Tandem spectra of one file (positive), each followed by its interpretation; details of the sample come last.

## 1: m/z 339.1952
Mid (5-20%): 55.0550 [C4H7+]; 57.0707 [C4H9+]; 72.0815; 107.0855 [C8H11+]; 109.1016 [C8H13+]; 111.1173 [C8H15+]; 121.1011 [C9H13+]; 135.1172 [C10H15+]; 145.1585
High (20-50%): 57.0343 [C3H5O+]; 67.0548 [C5H7+]; 81.0706 [C6H9+]; 83.0861 [C6H11+]; 95.0860 [C7H11+]; 97.1017 [C7H13+]; 133.0652 [C9H9O+]
Top (above 50% of base peak): 69.0707 [C5H9+]; 189.1272 [C13H17O+]
Which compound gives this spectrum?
Best ion formula, uncertain: C22H27O3+. The call may need more than this one scan. Observed at 10.5 min.

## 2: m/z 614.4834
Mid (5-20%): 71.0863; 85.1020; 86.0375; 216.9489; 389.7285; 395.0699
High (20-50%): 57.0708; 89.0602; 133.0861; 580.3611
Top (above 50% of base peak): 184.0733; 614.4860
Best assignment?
Small ions: 89.0602 C4H9O2+, 85.1020 C6H13+, 71.0863 C5H11+, 57.0708 C4H9+. Possible markers: 89.0602 (polyethylene glycol unit). No confident formula. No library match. Observed at 10.5 min.

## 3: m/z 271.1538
Low (below 5%): 69.8792; 81.9817; 210.9023
Mid (5-20%): 89.0654; 93.0708 [C7H9+]; 98.0962; 133.0862 [C6H13O3+ (piece *CCOCCOCCO)]; 165.1799; 217.1962; 271.1556 [precursor]
High (20-50%): 165.0917 [C10H13O2+ (piece *CCOCCOc1ccccc1)]
Top (above 50% of base peak): 71.1024; 89.0604 [C4H9O2+ (piece *CCOCCO)]; 121.0651 [C8H9O+ (piece *CCOc1ccccc1)]
Best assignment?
Likely 2-[2-[2-(2-phenoxyethoxy)ethoxy]ethoxy]ethanol, OCCOCCOCCOCCOc1ccccc1 (C14H22O5, [M+H]+). Likely class: Phenol ethers. Observed at 10.5 min.
Chance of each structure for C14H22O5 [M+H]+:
- 2-[2-[2-(2-phenoxyethoxy)ethoxy]ethoxy]ethanol, OCCOCCOCCOCCOc1ccccc1: 73%
- not listed: 27%

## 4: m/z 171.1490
Mid (5-20%): 57.0708 [C4H9+]; 72.0450 [C3H6NO+ loss of C6H13N]; 73.0291; 100.9847; 129.1025 [C6H13N2O+ loss of C3H6]; 135.9096; 144.1419; 153.0913; 153.1278
High (20-50%): 71.0817
Top (above 50% of base peak): 58.0660 [C3H8N+]; 71.0774; 89.0715 [C3H9N2O+ loss of C6H10]; 171.1499 [precursor]
Which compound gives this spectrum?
C9H19N2O+; most likely C9H18N2O as [M+H]+. No structure assigned. A better scan would help confirm this. Observed at 10.5 min.
Chance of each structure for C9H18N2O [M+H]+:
- 1-Cyclohexyl-3-ethylurea, CCNC(=O)NC1CCCCC1: 21%
- 2-amino-N-cyclohexylpropanamide, CC(N)C(=O)NC1CCCCC1: 6%
- not listed: 73%

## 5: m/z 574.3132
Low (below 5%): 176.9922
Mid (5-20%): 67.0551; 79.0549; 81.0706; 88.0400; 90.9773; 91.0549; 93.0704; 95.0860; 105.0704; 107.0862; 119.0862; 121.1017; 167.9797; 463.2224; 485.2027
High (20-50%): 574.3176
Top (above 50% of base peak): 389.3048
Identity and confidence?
Composition C28H49NO9P+; not identified further. Observed at 10.5 min.

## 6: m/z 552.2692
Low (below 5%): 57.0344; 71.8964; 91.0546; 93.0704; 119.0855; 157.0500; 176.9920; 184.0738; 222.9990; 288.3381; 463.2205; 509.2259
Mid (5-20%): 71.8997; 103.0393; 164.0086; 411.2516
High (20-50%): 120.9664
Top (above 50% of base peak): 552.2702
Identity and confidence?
Composition C26H44NNaO8P+; not identified further. Observed at 10.5 min.

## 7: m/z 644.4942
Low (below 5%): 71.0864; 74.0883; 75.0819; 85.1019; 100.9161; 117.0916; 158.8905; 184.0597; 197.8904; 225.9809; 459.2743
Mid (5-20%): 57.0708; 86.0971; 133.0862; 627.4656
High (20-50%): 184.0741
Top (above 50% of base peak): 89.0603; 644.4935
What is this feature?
Small ions: 133.0862 C6H13O3+, 117.0916 C6H13O2+, 89.0603 C4H9O2+, 86.0971 C5H12N+, 85.1019 C6H13+, 71.0864 C5H11+. Possible markers: 133.0862 (polyethylene glycol unit), 89.0603 (polyethylene glycol unit). No confident formula. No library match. Observed at 10.5 min.

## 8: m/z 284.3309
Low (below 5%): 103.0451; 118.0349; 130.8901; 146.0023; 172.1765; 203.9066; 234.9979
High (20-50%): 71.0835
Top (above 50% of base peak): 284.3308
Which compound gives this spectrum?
Best ion formula, uncertain: C19H42N+. Observed at 10.5 min.

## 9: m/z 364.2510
Low (below 5%): 71.0865; 85.1019; 239.2361; 245.7885; 295.7661; 359.6923
Mid (5-20%): 57.0708 [C4H9+]; 364.2505 [precursor]
Top (above 50% of base peak): 126.0222 [C2H8NO3S+]
Best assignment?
[M+H]+ of C18H37NO4S; probably Tau-C16:0, CCCCCCCCCCCCCCCC(=O)NCCS(=O)(=O)O or a near isomer. Likely class: Fatty Acyls. Observed at 10.6 min.
Chance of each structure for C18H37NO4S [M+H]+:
- Tau-C16:0, CCCCCCCCCCCCCCCC(=O)NCCS(=O)(=O)O: 73%
- not listed: 27%

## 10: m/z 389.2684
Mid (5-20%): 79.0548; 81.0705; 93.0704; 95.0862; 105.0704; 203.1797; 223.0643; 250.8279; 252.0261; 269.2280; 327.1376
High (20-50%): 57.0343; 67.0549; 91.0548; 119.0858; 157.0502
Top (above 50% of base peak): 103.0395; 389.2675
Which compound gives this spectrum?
Tentative formulas, best first: C24H37O4+ (score 0.87, explains 77%). Under C24H37O4+: peaks explained: 269.2280 C20H29+, 203.1797 C15H23+, 157.0502 C7H9O4+, 119.0858 C9H11+, 105.0704 C8H9+, 103.0395 C4H7O3+, 95.0862 C7H11+, 93.0704 C7H9+, 91.0548 C7H7+, 81.0705 C6H9+, 79.0548 C6H7+, 67.0549 C5H7+, 57.0343 C3H5O+. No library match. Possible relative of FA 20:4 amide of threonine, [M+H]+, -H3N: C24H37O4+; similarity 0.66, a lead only. Observed at 10.6 min.

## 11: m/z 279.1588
Mid (5-20%): 57.0708 [C4H9+]; 71.0848; 71.0891
Top (above 50% of base peak): 149.0235 [C8H5O3+]
What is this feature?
[M+H]+ of C16H22O4; a weak lead is Dibutyl phthalate, CCCCOC(=O)c1ccccc1C(=O)OCCCC or something close to it. Likely class: Benzene and substituted derivatives. Observed at 10.6 min.
Chance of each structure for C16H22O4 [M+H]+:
- Dibutyl phthalate, CCCCOC(=O)c1ccccc1C(=O)OCCCC: 36%
- MEHP, CCCCC(CC)COC(=O)c1ccccc1C(=O)O: 12%
- Octyl hydrogen phthalate, CCCCCCCCOC(=O)c1ccccc1C(=O)O: 11%
- Diisobutyl phthalate, CC(C)COC(=O)c1ccccc1C(=O)OCC(C)C: 9%
- 2-Methyl butyl propyl phthalate, CCCOC(=O)c1ccccc1C(=O)OCC(C)CC: 4%
- not listed: 28%

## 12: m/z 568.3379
Low (below 5%): 60.0816 [C3H10N+]; 95.0857 [C7H11+]; 104.1075 [C5H14NO+]; 189.2057; 197.2522; 388.2254
Mid (5-20%): 363.2877 [C21H40NaO3+]
High (20-50%): 86.0972 [C5H12N+]; 146.9820 [C2H5NaO4P+]; 184.0733
Top (above 50% of base peak): 568.3401 [precursor]
Identity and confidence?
Best ion formula, uncertain: C28H52NNaO7P+. Likely class: Glycerophospholipids. Observed at 10.6 min.

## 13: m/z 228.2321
Low (below 5%): 57.0707 [C4H9+]; 83.0860; 85.1019; 85.9638; 88.0763; 93.0706 [C7H9+]; 109.1019; 166.0939; 221.2135
Mid (5-20%): 71.0863 [C5H11+]; 89.0603; 95.0860 [C7H11+]; 121.0648; 122.0683
Top (above 50% of base peak): 60.0453 [C2H6NO+]; 228.2323 [precursor]
Annotation?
[M+H]+ of C14H29NO; a weak lead is N-dodecylacetamide, CCCCCCCCCCCCNC(C)=O or something close to it. Observed at 10.7 min.
Chance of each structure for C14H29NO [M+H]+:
- N-dodecylacetamide, CCCCCCCCCCCCNC(C)=O: 62%
- not listed: 38%

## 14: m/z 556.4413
Low (below 5%): 73.0656; 83.0866; 87.0446; 177.1126; 184.0736; 198.9757; 339.2905; 343.3956; 415.2812; 479.3418
Mid (5-20%): 57.0708 [C4H9+]; 71.0862 [C5H11+]; 85.1020 [C6H13+]; 133.0861 [C6H13O3+]; 371.2283 [C16H35O9+]; 539.4169 [C28H59O9+ loss of NH3]
High (20-50%): 89.0603 [C4H9O2+]
Top (above 50% of base peak): 556.4420 [precursor]
What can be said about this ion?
[M+NH4]+ of C28H58O9; probably Octaethylene glycol monododecyl ether, CCCCCCCCCCCCOCCOCCOCCOCCOCCOCCOCCOCCO or a near isomer. Likely class: Organooxygen compounds. Observed at 10.7 min.
Chance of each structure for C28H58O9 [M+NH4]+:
- Octaethylene glycol monododecyl ether, CCCCCCCCCCCCOCCOCCOCCOCCOCCOCCOCCOCCO: 72%
- not listed: 28%

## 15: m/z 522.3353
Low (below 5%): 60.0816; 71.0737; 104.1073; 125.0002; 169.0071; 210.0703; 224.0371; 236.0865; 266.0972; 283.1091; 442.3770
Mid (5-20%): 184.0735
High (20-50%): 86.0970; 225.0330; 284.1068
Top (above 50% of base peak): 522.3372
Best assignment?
Small ions: 86.0970 C5H12N+, 60.0816 C3H10N+. Tentative formulas, best first: C28H48N3O4S+ (score 0.36, explains 89%). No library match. Observed at 10.7 min.

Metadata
Source: Mus musculus
Mass spectrometer: Q Exactive
Method: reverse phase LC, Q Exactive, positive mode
Genotype: wild type
Extract: chloroform lipid extract, 3x diluted
Material: whole brain
Title: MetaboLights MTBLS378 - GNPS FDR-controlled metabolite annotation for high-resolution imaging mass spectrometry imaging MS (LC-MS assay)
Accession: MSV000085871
